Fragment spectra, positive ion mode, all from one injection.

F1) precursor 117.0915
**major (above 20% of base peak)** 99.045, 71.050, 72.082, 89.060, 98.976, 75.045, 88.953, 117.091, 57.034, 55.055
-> Precursor loses C2H4 to 89.060, C3H6 to 75.045, C2H6O to 71.050. Ion C6H13O2+, likely [M+H]+ of C6H12O2; structure open. Some main peaks are unassigned, so the spectrum may be mixed. Observed at 1.6 min.

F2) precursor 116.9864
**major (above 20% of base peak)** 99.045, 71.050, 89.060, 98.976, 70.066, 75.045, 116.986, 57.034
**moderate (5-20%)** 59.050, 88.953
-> Precursor loses H2O to 98.976. No confident formula. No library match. Observed at 1.7 min.

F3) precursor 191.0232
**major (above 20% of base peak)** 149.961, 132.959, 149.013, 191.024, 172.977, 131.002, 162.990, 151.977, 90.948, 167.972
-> Likely inorganic or metal-containing ion. (p = 0.80). Observed at 1.7 min.

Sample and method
Species: Mus musculus
Acquired on: Q-Exactive
Study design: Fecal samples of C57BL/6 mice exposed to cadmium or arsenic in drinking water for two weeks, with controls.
Time: 2 weeks exposure
Medium: drinking water
Strain: C57BL/6
Method: nanoLC Q-Exactive positive DDA
Material: feces
Dataset: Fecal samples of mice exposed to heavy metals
